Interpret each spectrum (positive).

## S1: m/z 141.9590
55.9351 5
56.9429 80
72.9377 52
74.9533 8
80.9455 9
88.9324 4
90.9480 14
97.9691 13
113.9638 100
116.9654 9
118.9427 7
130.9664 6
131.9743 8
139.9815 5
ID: Reads as inorganic or metal-containing ion. It comes off at 60 s.

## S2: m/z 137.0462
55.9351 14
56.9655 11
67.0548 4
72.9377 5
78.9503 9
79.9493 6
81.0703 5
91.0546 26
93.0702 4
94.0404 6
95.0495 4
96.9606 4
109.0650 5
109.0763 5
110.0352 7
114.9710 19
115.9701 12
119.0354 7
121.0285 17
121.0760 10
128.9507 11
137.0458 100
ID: Ion C5H5N4O+, likely [M+H]+ of C5H4N4O; structure open. It comes off at 60 s.

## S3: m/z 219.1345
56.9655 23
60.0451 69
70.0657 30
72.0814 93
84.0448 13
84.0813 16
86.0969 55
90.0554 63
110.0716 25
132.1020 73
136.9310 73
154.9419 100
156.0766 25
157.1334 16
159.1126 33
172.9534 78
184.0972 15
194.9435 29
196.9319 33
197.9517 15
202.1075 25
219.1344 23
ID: Ion C9H19N2O4+, likely [M+H]+ of C9H18N2O4; structure open. Likely class: Carboxylic acids and derivatives. It comes off at 62 s.
Peaks:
  219.1344 precursor
  202.1075 C9H16NO4+ (NH3 lost)
  184.0972 C9H14NO3+ (H2O + NH3 lost)
  159.1126 C7H15N2O2+ (C2H4O2 lost)
  157.1334 C8H17N2O+ (CH2O3 lost)
  132.1020 C6H14NO2+ (C3H5NO2 lost)
  90.0554 C3H8NO2+
  86.0969 C5H12N+
  84.0813 C5H10N+
  84.0448 C4H6NO+
  72.0814 C4H10N+
  70.0657 C4H8N+
  60.0451 C2H6NO+

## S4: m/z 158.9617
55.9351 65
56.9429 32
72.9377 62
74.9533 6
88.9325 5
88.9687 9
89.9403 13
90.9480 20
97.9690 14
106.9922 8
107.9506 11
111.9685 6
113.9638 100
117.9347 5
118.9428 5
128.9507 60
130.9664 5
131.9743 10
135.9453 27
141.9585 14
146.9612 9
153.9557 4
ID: Reads as inorganic or metal-containing ion. It comes off at 62 s.

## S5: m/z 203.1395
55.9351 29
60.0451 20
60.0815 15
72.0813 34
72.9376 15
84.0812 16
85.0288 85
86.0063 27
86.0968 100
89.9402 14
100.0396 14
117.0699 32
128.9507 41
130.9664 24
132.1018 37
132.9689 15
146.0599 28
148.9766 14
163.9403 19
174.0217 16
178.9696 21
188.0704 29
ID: Ion C9H19N2O3+, likely [M+H]+ of C9H18N2O3; structure open. It comes off at 62 s.

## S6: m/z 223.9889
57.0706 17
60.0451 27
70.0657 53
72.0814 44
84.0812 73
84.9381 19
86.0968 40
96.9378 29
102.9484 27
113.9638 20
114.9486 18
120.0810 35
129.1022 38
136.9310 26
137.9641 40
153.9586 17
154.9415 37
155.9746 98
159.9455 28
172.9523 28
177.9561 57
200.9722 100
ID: Reads as inorganic or metal-containing ion. This scan alone may not settle the call. It comes off at 62 s.

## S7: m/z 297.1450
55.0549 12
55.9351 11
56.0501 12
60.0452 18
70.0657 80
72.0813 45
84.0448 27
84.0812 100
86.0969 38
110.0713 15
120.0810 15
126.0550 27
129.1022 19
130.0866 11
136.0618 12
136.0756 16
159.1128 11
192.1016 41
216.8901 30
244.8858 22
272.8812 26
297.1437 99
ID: Best ion formula, uncertain: C14H21N2O5+. This scan alone may not settle the call. It comes off at 63 s.
Peaks:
  297.1437 precursor
  192.1016 C11H14NO2+
  159.1128 C7H15N2O2+
  136.0756 C8H10NO+
  130.0866 C6H12NO2+
  129.1022 C6H13N2O+
  126.0550 C6H8NO2+
  120.0810 C8H10N+
  86.0969 C5H12N+
  84.0812 C5H10N+
  84.0448 C4H6NO+
  72.0813 C4H10N+
  70.0657 C4H8N+
  60.0452 C2H6NO+
  56.0501 C3H6N+
  55.0549 C4H7+

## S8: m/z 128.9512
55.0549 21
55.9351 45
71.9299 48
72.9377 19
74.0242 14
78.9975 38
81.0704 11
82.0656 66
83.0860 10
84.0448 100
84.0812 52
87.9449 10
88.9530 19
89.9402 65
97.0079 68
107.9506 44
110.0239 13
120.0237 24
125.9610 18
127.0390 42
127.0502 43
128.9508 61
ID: Formula: undetermined. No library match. It comes off at 63 s.

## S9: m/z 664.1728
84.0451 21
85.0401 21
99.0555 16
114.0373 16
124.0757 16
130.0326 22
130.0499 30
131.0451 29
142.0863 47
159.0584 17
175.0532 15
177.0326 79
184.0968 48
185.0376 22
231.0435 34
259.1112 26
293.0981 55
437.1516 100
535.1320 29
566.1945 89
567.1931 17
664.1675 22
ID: Neutral losses: C5H7NO3 to 535.1320. Low-mass fragments fit 130.0499 C5H8NO3+, 99.0555 C4H7N2O+, 85.0401 C3H5N2O+, 84.0451 C4H6NO+. Formula: undetermined. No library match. It comes off at 64 s.

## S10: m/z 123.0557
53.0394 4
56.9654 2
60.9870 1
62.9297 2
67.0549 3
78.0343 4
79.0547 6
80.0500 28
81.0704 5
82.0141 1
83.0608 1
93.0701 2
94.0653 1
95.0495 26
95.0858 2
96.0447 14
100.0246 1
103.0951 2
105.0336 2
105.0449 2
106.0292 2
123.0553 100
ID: [M+H]+ of C6H6N2O; a weak lead is Nicotinamide, NC(=O)c1cccnc1 or something close to it. Likely class: Pyridines and derivatives. It comes off at 64 s.
Chance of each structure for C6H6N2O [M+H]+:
  Nicotinamide, NC(=O)c1cccnc1: 0.41
  not listed: 0.59
Peaks:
  123.0553 precursor
  106.0292 C6H4NO+ (NH3 lost)
  105.0449 C6H5N2+ (H2O lost)
  96.0447 C5H6NO+ (HCN lost)
  80.0500 C5H6N+ (HNCO lost)
  78.0343 C5H4N+ (CH3NO lost)
  67.0549 C5H7+ (CN2O lost)
  53.0394 C4H5+ (C2H2N2O lost)

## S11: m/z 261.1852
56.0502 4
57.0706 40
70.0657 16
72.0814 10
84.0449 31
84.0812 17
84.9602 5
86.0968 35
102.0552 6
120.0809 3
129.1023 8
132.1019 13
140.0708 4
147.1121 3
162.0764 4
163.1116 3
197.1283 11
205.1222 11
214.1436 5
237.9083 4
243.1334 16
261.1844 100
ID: Neutral losses: C4H8 to 205.1222. Low-mass fragments fit 86.0968 C5H12N+, 84.0812 C5H10N+, 72.0814 C4H10N+, 70.0657 C4H8N+, 57.0706 C4H9+, 56.0502 C3H6N+. Formula: undetermined. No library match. It comes off at 64 s.

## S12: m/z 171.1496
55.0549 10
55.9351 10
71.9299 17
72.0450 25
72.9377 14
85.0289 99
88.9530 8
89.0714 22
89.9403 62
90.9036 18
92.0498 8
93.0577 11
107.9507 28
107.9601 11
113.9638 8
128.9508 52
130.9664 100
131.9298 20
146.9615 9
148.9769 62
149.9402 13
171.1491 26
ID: Best ion formula, uncertain: C9H19N2O+. This scan alone may not settle the call. Much of the strong signal is not assigned to this ion. It comes off at 64 s.

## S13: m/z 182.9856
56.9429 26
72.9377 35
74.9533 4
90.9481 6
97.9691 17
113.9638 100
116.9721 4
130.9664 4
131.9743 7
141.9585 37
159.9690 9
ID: Reads as inorganic or metal-containing ion. It comes off at 64 s.

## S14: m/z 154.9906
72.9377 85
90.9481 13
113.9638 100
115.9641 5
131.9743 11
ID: Reads as inorganic or metal-containing ion. It comes off at 65 s.

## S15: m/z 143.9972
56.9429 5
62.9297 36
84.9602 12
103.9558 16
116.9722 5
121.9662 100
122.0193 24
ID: Reads as inorganic or metal-containing ion. This scan alone may not settle the call. It comes off at 65 s.

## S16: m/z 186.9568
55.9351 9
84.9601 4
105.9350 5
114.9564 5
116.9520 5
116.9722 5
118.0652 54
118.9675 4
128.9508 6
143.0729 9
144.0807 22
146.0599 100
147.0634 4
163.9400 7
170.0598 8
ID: Reads as inorganic or metal-containing ion. This scan alone may not settle the call. It comes off at 66 s.

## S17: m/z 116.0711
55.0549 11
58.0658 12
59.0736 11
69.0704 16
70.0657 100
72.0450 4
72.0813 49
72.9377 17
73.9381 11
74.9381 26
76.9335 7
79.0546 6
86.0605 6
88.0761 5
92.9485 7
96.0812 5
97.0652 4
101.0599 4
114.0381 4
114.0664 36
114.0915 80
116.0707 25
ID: Composition C5H10NO2+; not identified further. May be an in-source fragment. It comes off at 66 s.

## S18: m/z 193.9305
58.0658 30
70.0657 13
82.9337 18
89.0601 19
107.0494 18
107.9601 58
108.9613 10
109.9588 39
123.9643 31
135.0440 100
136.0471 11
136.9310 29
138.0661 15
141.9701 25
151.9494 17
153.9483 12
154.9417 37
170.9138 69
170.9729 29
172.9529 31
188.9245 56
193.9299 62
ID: Reads as inorganic or metal-containing ion. It comes off at 66 s.

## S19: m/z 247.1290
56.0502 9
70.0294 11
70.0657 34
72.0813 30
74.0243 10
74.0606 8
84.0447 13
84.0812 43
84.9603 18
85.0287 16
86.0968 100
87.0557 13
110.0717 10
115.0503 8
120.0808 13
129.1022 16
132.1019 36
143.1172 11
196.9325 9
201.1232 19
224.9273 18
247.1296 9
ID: Ion C10H19N2O5+, likely [M+H]+ of C10H18N2O5; structure open. Likely class: Carboxylic acids and derivatives. It comes off at 67 s.
Chance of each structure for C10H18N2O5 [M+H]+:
  Asp-Ile, CCC(C)C(NC(=O)C(N)CC(=O)O)C(=O)O: 0.30
  aspartylleucine, CC(C)CC(NC(=O)C(N)CC(=O)O)C(=O)O: 0.18
  not listed: 0.52
Peaks:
  247.1296 precursor
  201.1232 C9H17N2O3+ (CH2O2 lost)
  132.1019 C6H14NO2+
  129.1022 C6H13N2O+
  120.0808 C8H10N+
  115.0503 C4H7N2O2+
  87.0557 C3H7N2O+
  86.0968 C5H12N+
  85.0287 C4H5O2+
  84.0812 C5H10N+
  84.0447 C4H6NO+
  74.0606 C3H8NO+
  74.0243 C2H4NO2+
  72.0813 C4H10N+
  70.0657 C4H8N+
  70.0294 C3H4NO+
  56.0502 C3H6N+

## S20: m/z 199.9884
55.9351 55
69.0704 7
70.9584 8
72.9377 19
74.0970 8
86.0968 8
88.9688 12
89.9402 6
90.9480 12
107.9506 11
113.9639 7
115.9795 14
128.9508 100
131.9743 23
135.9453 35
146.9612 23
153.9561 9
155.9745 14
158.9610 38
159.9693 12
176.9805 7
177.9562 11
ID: Reads as inorganic or metal-containing ion. It comes off at 68 s.

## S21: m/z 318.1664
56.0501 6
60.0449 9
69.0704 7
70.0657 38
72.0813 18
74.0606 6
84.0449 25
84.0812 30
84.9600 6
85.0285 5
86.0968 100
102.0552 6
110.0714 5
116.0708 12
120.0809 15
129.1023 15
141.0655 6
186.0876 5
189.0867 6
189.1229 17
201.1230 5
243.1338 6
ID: Ion C13H24N3O6+, likely [M+H]+ of C13H23N3O6; structure open. It comes off at 68 s.
Peaks:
  243.1338 C11H19N2O4+ (C2H5NO2 lost)
  201.1230 C9H17N2O3+
  189.1229 C8H17N2O3+
  189.0867 C7H13N2O4+
  186.0876 C7H12N3O3+
  141.0655 C6H9N2O2+
  129.1023 C6H13N2O+
  120.0809 C8H10N+
  116.0708 C5H10NO2+
  110.0714 C5H8N3+
  102.0552 C4H8NO2+
  86.0968 C5H12N+
  85.0285 C4H5O2+
  84.0812 C5H10N+
  84.0449 C4H6NO+
  74.0606 C3H8NO+
  72.0813 C4H10N+
  70.0657 C4H8N+
  69.0704 C5H9+
  60.0449 C2H6NO+
  56.0501 C3H6N+

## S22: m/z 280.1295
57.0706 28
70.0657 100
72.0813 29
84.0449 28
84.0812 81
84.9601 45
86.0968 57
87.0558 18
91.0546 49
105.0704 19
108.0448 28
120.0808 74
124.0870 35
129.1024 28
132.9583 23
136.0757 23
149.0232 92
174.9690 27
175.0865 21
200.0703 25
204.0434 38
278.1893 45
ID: Formula candidates: C13H18N3O4+, score 0.86. Top candidate: [M+H]+ of C13H17N3O4. If C13H18N3O4+: main product ions: 200.0703 C12H10NO2+, 175.0865 C10H11N2O+, 149.0232 C8H5O3+, 136.0757 C8H10NO+, 129.1024 C6H13N2O+, 124.0870 C6H10N3+, 120.0808 C8H10N+, 108.0448 C6H6NO+, 105.0704 C8H9+, 91.0546 C7H7+, 87.0558 C3H7N2O+, 86.0968 C5H12N+, 84.0812 C5H10N+, 84.0449 C4H6NO+, 72.0813 C4H10N+, 70.0657 C4H8N+, 57.0706 C4H9+. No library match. It comes off at 68 s.

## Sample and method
Mass spectrometer: Q Exactive Plus
Preparation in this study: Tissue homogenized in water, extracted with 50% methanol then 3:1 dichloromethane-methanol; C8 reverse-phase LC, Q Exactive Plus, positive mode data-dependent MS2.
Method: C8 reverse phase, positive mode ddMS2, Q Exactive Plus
Run type: pooled QC
Data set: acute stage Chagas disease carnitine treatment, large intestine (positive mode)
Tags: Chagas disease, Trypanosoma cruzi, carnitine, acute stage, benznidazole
